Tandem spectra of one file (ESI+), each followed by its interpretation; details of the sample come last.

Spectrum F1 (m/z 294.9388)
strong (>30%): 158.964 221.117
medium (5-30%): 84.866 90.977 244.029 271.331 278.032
Likely salt cluster ion: C4O4F6Na3+. (p = 0.96). Elutes at 15.2 min. CE 21.

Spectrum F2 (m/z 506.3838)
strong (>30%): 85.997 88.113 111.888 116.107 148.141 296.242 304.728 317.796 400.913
Ion formula probably C30H52NO5+. Much of the strong signal is not assigned to this ion. Elutes at 15.2 min. CE 21.

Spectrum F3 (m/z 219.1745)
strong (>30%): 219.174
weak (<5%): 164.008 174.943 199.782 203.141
Ion formula probably C15H23O+. A better scan would help confirm this. Elutes at 15.2 min. CE 21.

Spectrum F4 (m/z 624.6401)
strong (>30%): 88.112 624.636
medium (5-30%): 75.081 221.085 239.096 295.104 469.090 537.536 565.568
Precursor loses C3H9N to 565.568. Ranked ion formulas (unconfirmed): C39H82N3O2+, score 0.38. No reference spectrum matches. Elutes at 15.2 min. CE 21.

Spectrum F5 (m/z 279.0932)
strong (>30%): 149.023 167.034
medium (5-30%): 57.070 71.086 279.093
Formula: undetermined. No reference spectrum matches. The spectrum may be mixed. Elutes at 15.2 min. CE 21.

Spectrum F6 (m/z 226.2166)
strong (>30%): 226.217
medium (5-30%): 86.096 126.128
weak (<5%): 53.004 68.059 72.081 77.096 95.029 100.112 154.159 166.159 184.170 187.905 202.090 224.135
Ion formula probably C14H28NO+. (p = 0.68). Elutes at 15.2 min. CE 21.
Peak assignments: 226.217: precursor; 184.170: C11H22NO+ loss of C3H6; 166.159: C11H20N+ loss of C3H8O; 154.159: C10H20N+ loss of C4H8O; 126.128: C8H16N+ loss of C6H12O; 100.112: C6H14N+ loss of C8H14O; 86.096: C5H12N+ loss of C9H16O; 72.081: C4H10N+ loss of C10H18O
Possible structures for C14H27NO [M+H]+ (probability): 2-[[cyclopropylmethyl(propyl)amino]methyl]-2-methylpentanal, CCCN(CC1CC1)CC(C)(C=O)CCC, p=0.16; 2,3,4-tri(propan-2-yl)-6,7-dihydro-5H-1,4-oxazepine, CC(C)C1=C(C(C)C)N(C(C)C)CCCO1, p=0.05; something else, p=0.79

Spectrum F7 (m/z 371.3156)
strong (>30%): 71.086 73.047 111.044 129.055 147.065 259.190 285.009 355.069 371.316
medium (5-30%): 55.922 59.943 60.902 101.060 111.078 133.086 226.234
[M+H]+ of C22H42O4, probably Di(2-ethylhexyl) adipate, CCCCC(CC)COC(=O)CCCCC(=O)OCC(CC)CCCC. (p = 0.88). Elutes at 15.2 min. CE 21.
Peak assignments: 371.316: precursor; 259.190: C14H27O4+ from *OC(=O)CCCCC(=O)OCC(CC)CCCC; 147.065: C6H11O4+; 129.055: C6H9O3+; 111.044: C6H7O2+; 101.060: C5H9O2+; 71.086: C5H11+
Possible structures for C22H42O4 [M+H]+ (probability): Di(2-ethylhexyl) adipate, CCCCC(CC)COC(=O)CCCCC(=O)OCC(CC)CCCC, p=0.88; Dioctyl adipate, CCCCCCCCOC(=O)CCCCC(=O)OCCCCCCCC, p=0.03; something else, p=0.09

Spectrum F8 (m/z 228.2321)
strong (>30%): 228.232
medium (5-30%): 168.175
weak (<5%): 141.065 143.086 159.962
Likely formula C14H29NO ([M+H]+, ion C14H30NO+). (p = 0.78). Elutes at 15.2 min. CE 21.
Peak assignments: 228.232: precursor; 168.175: C11H22N+ loss of C3H8O

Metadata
Organism or sample type: Homo sapiens; human cytomegalovirus
Mass spectrometer: Thermo Orbitrap Exploris 240
Material: cultured primary fibroblast cells
Time: 72 hours post infection
Treatment: HCMV infection with vehicle (water)
Method: positive mode, reversed phase C18
Strain: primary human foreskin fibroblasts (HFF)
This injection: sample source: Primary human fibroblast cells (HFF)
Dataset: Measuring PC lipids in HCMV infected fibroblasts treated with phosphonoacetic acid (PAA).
